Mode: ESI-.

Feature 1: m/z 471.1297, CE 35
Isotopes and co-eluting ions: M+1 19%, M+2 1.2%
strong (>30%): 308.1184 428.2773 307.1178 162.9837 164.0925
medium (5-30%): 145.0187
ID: Composition C24H23O10-; not identified further. A better scan would help confirm this. Much of the strong signal is not assigned to this ion. RT 3360 s.

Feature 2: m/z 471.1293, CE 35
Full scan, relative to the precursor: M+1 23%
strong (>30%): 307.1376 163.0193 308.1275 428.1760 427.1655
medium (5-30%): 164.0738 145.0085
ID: Candidate ion formulas, none certain: C23H21F2N4O3S- 0.26. RT 3298 s.

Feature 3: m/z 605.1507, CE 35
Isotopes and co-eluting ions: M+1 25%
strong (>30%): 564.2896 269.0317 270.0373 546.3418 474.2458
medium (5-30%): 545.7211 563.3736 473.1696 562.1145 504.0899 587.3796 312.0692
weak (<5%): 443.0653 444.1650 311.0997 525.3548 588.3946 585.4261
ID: Ion formula probably C28H29O15-. Much of the strong signal is not assigned to this ion. RT 3324 s.

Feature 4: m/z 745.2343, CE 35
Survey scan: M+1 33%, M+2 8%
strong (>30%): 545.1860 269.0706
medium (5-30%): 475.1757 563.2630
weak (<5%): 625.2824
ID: Candidate ion formulas, none certain: C28H47N2O17P2- 0.18. RT 3343 s.

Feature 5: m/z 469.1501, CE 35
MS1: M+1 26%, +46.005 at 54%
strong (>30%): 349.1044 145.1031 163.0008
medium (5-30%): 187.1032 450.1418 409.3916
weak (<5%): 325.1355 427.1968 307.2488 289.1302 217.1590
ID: Candidate ion formulas, none certain: C24H23F2N4O2S- 0.27. RT 3358 s.

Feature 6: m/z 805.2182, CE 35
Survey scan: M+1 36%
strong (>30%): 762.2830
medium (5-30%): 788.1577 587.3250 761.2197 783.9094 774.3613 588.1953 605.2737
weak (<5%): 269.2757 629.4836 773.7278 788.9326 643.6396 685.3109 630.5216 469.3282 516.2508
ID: Ion formula probably C37H41O20-. A better scan would help confirm this. Much of the strong signal is not assigned to this ion. RT 3300 s.

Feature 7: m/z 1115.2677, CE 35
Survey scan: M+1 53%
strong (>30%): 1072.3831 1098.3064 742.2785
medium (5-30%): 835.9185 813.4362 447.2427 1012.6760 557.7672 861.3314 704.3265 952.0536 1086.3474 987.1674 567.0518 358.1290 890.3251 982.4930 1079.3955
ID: Ion formula probably C54H51O26-. A better scan would help confirm this. Much of the strong signal is not assigned to this ion. RT 3352 s.

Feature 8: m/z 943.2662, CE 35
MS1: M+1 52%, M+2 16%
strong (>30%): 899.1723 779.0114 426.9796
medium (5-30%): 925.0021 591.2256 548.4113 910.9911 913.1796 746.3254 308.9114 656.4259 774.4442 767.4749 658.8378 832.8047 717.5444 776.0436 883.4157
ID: Ion formula probably C48H47O20-. Much of the strong signal is not assigned to this ion. RT 3311 s.

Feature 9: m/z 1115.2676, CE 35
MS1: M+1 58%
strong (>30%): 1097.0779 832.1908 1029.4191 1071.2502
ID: Ion formula probably C54H51O26-. A better scan would help confirm this. Much of the strong signal is not assigned to this ion. RT 3350 s.

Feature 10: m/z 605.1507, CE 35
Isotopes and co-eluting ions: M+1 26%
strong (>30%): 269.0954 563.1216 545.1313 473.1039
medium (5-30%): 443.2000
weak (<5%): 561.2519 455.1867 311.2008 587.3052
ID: Ion formula probably C28H29O15-. A better scan would help confirm this. RT 3316 s.

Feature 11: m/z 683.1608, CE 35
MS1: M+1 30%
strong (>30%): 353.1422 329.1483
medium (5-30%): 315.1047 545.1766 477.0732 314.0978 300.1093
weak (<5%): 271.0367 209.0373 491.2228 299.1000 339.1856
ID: Ion formula probably C33H31O16-. A better scan would help confirm this. RT 3303 s.

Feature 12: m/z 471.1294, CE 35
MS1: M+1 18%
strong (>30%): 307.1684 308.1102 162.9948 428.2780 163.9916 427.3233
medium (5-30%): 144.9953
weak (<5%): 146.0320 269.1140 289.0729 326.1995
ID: Candidate ion formulas, none certain: C16H29N2O10P2- 0.29. RT 3299 s.

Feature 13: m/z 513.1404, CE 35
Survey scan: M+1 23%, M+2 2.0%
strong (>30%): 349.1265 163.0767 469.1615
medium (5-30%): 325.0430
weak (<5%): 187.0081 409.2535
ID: Candidate ion formulas, none certain: C18H31N2O11P2- 0.39. RT 3344 s.

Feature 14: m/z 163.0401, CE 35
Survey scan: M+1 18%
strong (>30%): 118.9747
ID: Ion formula probably C9H7O3-. Much of the strong signal is not assigned to this ion. RT 3365 s.

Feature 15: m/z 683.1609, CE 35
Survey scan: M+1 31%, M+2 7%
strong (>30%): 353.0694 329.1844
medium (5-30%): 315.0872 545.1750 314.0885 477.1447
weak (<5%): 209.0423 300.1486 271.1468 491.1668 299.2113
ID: Ion formula probably C33H31O16-. A better scan would help confirm this. RT 3299 s.

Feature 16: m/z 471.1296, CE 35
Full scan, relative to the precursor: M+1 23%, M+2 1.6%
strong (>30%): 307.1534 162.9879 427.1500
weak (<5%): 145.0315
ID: Composition C24H23O10-; not identified further. A better scan would help confirm this. Much of the strong signal is not assigned to this ion. RT 3364 s.

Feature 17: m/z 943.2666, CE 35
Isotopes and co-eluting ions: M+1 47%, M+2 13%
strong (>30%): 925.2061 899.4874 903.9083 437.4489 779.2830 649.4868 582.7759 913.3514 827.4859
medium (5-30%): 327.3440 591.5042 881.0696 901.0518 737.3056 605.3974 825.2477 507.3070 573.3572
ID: Ion formula probably C48H47O20-. A better scan would help confirm this. Much of the strong signal is not assigned to this ion. RT 3309 s.

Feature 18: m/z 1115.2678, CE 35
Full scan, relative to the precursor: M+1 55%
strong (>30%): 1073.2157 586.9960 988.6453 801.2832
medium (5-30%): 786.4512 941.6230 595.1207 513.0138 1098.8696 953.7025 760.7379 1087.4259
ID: Ion formula probably C54H51O26-. A better scan would help confirm this. Much of the strong signal is not assigned to this ion. RT 3355 s.

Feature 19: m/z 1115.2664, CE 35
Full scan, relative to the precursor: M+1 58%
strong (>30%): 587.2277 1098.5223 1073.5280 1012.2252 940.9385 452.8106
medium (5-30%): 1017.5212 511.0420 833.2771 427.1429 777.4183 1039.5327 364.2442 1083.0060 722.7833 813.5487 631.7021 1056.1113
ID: Ion formula probably C54H51O26-. A better scan would help confirm this. Much of the strong signal is not assigned to this ion. RT 3357 s.

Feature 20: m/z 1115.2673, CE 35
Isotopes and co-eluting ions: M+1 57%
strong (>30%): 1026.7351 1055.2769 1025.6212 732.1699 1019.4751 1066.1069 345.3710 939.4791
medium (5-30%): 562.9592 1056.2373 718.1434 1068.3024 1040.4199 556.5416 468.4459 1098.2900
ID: Ion formula probably C54H51O26-. A better scan would help confirm this. Much of the strong signal is not assigned to this ion. RT 3349 s.

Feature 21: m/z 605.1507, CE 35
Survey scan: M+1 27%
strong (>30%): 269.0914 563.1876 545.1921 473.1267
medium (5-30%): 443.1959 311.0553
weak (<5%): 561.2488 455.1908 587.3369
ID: Ion formula probably C28H29O15-. A better scan would help confirm this. Much of the strong signal is not assigned to this ion. RT 3312 s.

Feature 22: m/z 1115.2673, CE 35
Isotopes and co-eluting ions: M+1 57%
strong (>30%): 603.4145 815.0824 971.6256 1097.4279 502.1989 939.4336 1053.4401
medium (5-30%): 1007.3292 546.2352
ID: Ion formula probably C54H51O26-. A better scan would help confirm this. Much of the strong signal is not assigned to this ion. RT 3348 s.

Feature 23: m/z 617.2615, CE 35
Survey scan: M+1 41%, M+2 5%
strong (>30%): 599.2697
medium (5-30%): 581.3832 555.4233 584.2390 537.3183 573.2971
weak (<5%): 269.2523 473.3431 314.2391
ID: Ion formula probably C33H37N4O8-. Much of the strong signal is not assigned to this ion. RT 3318 s.

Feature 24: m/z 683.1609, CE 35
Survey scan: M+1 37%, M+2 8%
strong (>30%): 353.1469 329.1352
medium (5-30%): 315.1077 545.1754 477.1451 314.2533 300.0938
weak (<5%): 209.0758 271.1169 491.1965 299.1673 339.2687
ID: Ion formula probably C33H31O16-. A better scan would help confirm this. RT 3301 s.

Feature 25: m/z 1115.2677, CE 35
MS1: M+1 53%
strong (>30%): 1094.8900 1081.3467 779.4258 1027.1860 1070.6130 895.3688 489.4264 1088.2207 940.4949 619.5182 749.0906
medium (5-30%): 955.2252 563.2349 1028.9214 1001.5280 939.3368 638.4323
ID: Ion formula probably C54H51O26-. A better scan would help confirm this. Much of the strong signal is not assigned to this ion. RT 3353 s.

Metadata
Listed for the study as a whole: Petroselinum crispum, blank sample
Mass spectrometer: LTQ-FT (Thermo Fisher Scientific)
Sample metadata: organism: Petroselinum crispum; tissue: shoot; cultivar: Paramount; treatment: greenhouse grown
Project: LC-MS analysis of parsley
Repository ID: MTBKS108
